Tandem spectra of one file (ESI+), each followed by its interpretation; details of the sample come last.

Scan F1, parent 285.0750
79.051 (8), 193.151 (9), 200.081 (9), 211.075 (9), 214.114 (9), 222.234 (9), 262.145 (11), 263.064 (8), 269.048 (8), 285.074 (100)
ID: Ion formula probably C16H13O5+. RT 4.1 min.

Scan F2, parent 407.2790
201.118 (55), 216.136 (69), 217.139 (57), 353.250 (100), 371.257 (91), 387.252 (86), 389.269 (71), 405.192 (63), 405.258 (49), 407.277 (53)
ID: Ion C24H39O5+, likely [M+H]+ of C24H38O5; structure open. RT 4.1 min.

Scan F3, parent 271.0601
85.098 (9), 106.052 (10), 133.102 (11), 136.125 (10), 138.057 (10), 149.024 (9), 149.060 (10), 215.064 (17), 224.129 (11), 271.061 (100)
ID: Ion formula probably C15H11O5+. This scan alone may not settle the call. RT 4.1 min.

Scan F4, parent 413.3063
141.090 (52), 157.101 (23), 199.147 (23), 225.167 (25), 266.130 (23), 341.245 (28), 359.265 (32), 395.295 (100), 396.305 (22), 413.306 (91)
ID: The ion is C27H41O3+. This scan alone may not settle the call. RT 4.1 min.

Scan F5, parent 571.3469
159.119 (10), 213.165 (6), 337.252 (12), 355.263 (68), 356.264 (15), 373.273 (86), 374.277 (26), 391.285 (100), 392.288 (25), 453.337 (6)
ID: Ion formula probably C30H51O10+. The call may need more than this one scan. Estimated probability 0.55. RT 4.1 min.
Peak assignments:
- 373.273: C24H37O3+
- 391.285: C24H39O4+

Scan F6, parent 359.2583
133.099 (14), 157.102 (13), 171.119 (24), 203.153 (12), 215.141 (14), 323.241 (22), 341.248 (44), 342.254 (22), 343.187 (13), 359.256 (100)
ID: The ion is C23H35O3+. RT 4.1 min.

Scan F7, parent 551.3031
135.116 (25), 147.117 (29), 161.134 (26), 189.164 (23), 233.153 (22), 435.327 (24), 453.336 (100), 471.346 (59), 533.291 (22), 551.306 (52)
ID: Ion formula probably C30H47O7S+. Likely class: Prenol lipids. Estimated probability 0.84. RT 4.1 min.
Peak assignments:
- 135.116: C10H15+
- 147.117: C11H15+
- 189.164: C14H21+
- 233.153: C15H21O2+
- 435.327: C27H47O2S+
- 453.336: C30H45O3+ (loss of H2O4S)
- 471.346: C30H47O4+ (loss of SO3)
- 533.291: C30H45O6S+ (loss of H2O)
- 551.306: precursor

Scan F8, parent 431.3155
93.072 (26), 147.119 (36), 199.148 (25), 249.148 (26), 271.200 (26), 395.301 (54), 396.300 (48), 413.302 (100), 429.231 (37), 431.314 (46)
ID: The ion is C27H43O4+. Much of the strong signal is not assigned to this ion. RT 4.1 min.

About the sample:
Source: Mus musculus
MS platform: maXis
Treatment: poly I:C, Streptococcus
Material: feces
Title: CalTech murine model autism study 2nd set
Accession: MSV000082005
